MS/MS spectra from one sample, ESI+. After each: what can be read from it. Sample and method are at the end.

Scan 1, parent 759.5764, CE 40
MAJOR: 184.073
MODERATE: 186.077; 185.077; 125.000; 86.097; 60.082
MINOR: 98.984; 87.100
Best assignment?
Likely the lipid PC 34:2 (C42H80NO8P, [M+H]+). What was isolated is the M+1 isotope of that ion. (p = 0.76) The spectrum may be mixed. Observed at 541 s.

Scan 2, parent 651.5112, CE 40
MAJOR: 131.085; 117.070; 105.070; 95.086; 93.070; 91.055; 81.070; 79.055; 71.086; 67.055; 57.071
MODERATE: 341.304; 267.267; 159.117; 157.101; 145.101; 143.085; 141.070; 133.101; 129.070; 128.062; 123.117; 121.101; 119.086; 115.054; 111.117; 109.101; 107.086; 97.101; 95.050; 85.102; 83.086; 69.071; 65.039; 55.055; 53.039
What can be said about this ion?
By mass alone: 95.086 C7H11+, 91.055 C7H7+, 81.070 C6H9+, 79.055 C6H7+, 67.055 C5H7+. Often a marker: 91.055 (benzyl or tropylium); isomers are possible. Formula candidates: C46H67O2+ (100% of fragment height); C40H72ClO4+ (100% of fragment height). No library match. The spectrum may be mixed. Observed at 542 s.

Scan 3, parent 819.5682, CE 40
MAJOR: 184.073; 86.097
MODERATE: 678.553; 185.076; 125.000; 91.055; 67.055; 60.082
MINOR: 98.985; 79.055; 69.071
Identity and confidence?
Ion formula probably C47H81NO8P+. What was isolated is the M+1 isotope of that ion. (p = 0.79) The spectrum may be mixed. Observed at 543 s.

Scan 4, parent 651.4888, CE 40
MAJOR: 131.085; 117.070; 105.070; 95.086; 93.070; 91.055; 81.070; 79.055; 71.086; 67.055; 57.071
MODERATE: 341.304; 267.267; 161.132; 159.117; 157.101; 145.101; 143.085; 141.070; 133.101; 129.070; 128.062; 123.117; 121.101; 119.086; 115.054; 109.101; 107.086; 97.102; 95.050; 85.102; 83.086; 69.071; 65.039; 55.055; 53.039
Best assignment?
By mass alone: 91.055 C7H7+, 81.070 C6H9+, 79.055 C6H7+, 67.055 C5H7+, 57.071 C4H9+. Often a marker: 91.055 (benzyl or tropylium); isomers are possible. No confident formula. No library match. The spectrum may be mixed. Observed at 543 s.

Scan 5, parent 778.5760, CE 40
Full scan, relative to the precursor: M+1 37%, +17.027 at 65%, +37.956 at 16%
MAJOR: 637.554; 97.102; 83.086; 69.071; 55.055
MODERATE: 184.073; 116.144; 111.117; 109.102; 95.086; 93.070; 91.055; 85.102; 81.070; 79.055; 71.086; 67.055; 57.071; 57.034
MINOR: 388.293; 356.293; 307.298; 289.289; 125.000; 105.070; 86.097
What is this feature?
The ion is C45H81NO7P+. Likely class: Glycerophospholipids. (p = 0.94). Observed at 544 s.

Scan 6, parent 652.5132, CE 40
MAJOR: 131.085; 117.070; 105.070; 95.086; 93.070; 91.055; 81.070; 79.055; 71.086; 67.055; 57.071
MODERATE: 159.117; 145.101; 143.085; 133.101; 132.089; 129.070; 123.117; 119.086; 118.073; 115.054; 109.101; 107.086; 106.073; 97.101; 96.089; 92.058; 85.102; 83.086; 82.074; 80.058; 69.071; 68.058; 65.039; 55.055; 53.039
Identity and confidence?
By mass alone: 91.055 C7H7+, 81.070 C6H9+, 79.055 C6H7+, 67.055 C5H7+, 57.071 C4H9+. Often a marker: 91.055 (benzyl or tropylium); isomers are possible. Formula candidates: C38H70NO7+ (96% of fragment height). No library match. The spectrum may be mixed. Observed at 544 s.

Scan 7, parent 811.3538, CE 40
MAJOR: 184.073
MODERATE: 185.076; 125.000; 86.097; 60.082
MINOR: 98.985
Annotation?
By mass alone: 86.097 C5H12N+, 60.082 C3H10N+. No confident formula. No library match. The spectrum may be mixed. Observed at 545 s.

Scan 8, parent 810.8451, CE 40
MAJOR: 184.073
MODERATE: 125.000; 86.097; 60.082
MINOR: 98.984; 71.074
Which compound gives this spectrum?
By mass alone: 86.097 C5H12N+, 60.082 C3H10N+. No confident formula. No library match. The spectrum may be mixed. Observed at 547 s.

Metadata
Source: Mus musculus
Mass spectrometer: Thermo Q Exactive Plus Orbitrap
Study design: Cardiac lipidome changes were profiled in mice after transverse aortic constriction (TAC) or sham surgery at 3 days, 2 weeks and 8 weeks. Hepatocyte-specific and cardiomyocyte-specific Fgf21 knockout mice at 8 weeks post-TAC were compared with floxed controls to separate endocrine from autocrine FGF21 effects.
Material: heart
Treatment: sham surgery (control)
Genotype: Fgf21 floxed control (wild type)
Method: positive ion mode, reversed phase C18
Time: 2 weeks post-surgery
Title: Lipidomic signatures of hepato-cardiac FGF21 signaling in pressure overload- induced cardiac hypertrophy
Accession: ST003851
